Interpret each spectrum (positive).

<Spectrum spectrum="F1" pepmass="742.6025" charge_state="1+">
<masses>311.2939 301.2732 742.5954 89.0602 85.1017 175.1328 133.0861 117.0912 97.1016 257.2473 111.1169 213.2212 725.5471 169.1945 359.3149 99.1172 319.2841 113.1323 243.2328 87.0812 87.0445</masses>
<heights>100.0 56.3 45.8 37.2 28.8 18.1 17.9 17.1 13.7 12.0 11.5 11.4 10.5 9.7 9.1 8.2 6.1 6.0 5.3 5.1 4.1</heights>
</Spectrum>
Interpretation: By mass alone: 169.1945 C12H25+, 133.0861 C6H13O3+, 117.0912 C6H13O2+, 113.1323 C8H17+, 111.1169 C8H15+, 99.1172 C7H15+, 97.1016 C7H13+, 89.0602 C4H9O2+, 87.0812 C5H11O+, 85.1017 C6H13+. Often a marker: 133.0861 (polyethylene glycol unit), 89.0602 (polyethylene glycol unit); isomers are possible. RT = 8.9 min

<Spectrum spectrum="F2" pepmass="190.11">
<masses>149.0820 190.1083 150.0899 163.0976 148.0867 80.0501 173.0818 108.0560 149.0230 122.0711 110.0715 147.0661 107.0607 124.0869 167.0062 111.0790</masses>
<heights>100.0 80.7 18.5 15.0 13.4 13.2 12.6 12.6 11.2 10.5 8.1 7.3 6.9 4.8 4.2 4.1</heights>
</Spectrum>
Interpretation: By mass alone: 148.0867 C8H10N3+, 122.0711 C6H8N3+, 107.0607 C6H7N2+. RT = 9.0 min

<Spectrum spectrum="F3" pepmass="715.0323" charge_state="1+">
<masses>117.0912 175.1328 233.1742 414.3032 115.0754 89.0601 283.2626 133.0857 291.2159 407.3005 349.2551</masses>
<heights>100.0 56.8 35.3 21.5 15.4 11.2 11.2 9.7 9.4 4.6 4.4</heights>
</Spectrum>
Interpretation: By mass alone: 117.0912 C6H13O2+, 115.0754 C6H11O2+, 89.0601 C4H9O2+. RT = 8.9 min

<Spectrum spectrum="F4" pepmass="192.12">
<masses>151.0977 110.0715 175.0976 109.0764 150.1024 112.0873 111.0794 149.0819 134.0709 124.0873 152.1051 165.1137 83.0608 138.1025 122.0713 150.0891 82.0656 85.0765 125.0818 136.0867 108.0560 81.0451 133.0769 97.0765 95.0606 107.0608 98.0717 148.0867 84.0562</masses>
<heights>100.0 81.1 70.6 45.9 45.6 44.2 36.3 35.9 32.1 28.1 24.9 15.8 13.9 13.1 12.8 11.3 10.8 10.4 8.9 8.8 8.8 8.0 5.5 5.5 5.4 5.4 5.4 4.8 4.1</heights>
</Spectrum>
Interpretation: By mass alone: 138.1025 C7H12N3+, 125.0818 C5H9N4+. RT = 8.9 min

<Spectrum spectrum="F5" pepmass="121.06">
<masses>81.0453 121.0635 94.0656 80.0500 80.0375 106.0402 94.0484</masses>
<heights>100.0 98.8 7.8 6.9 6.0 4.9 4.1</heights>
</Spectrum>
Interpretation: No annotation. RT = 9.0 min

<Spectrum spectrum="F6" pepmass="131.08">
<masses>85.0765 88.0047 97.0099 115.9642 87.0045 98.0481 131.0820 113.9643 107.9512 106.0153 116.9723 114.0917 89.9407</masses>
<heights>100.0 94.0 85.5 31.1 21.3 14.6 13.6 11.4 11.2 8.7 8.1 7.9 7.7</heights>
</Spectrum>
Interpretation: No confident match or formula. RT = 8.9 min

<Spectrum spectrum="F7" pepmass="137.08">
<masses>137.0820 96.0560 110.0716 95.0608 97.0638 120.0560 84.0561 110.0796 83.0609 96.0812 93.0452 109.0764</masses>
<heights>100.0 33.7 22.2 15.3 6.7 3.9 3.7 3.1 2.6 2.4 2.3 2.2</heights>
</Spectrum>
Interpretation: By mass alone: 83.0609 C4H7N2+. RT = 9.0 min

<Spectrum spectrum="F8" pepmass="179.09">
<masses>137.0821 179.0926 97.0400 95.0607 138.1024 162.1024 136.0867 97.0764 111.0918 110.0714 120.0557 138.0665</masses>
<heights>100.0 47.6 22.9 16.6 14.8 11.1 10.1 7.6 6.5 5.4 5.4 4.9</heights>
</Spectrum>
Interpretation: By mass alone: 137.0821 C6H9N4+, 111.0918 C6H11N2+, 97.0764 C5H9N2+, 97.0400 C4H5N2O+, 95.0607 C5H7N2+. RT = 9.0 min

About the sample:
Organism or sample type: Homo sapiens
Mass spectrometer: Q Exactive
Sample: method: Q Exactive; material: feces
Study: AMG SeedGrant
